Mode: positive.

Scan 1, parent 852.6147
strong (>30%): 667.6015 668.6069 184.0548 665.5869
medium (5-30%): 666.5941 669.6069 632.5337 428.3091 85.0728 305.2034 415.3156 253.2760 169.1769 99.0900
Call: Best ion formula, uncertain: C48H87NO9P+. Estimated probability 0.52. Elutes at 9.5 min.
Peak assignments: 665.5869 C45H77O3+; 666.5941 C41H81NO3P+; 667.6015 C45H79O3+

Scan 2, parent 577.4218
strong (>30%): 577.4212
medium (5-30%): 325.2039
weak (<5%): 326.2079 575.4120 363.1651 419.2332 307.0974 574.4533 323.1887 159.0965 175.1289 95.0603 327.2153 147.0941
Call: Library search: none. No formula scored well. By mass alone: 95.0603 C5H7N2+. Elutes at 9.6 min.

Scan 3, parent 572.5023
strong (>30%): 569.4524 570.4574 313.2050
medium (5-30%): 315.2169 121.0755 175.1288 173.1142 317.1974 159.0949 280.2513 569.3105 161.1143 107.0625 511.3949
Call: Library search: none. No formula scored well. By mass alone: 121.0755 C7H9N2+. Elutes at 10.1 min.

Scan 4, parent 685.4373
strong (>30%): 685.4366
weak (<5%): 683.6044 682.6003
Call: Composition C42H63NaO4P+; not identified further. Another ion of the same compound would help confirm this. Elutes at 11.1 min.

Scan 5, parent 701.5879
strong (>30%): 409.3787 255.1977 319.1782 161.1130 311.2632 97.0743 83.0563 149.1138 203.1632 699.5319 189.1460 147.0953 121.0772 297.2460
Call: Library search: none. No formula scored well. Elutes at 10.6 min.

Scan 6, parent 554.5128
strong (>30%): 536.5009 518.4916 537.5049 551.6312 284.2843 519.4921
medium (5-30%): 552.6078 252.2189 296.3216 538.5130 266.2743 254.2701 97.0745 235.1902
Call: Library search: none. No formula scored well. Precursor loses H2O to 536.5009, 2 H2O to 518.4916. Elutes at 10.2 min.

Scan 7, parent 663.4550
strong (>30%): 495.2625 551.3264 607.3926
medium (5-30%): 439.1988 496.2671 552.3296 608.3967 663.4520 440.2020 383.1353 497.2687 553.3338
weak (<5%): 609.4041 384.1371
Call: Composition C42H64O4P+; not identified further. A better scan would help confirm this. Elutes at 11.0 min.

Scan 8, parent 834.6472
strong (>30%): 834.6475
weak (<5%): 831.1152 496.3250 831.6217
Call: Best ion formula, uncertain: C47H89NNaO9+. Another ion of the same compound would help confirm this. Elutes at 11.2 min.

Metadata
Source: Sarcophyton glaucum
Mass spectrometer: maXis
Preparation in this study: Dried coral extracted with dichloromethane-methanol (1:1); reverse-phase C18 LC, ESI positive mode on a Bruker maXis QTOF.
Study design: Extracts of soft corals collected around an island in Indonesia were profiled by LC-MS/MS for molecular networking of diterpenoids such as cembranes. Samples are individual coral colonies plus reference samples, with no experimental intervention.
Setting: marine, 5-30 m depth
Method: C18 reverse phase, ESI positive, maXis
Material: soft coral, dried
Extract: dichloromethane-methanol (1:1)
Dataset: Indonesian Marine Soft Coral in Sabang Island 2020
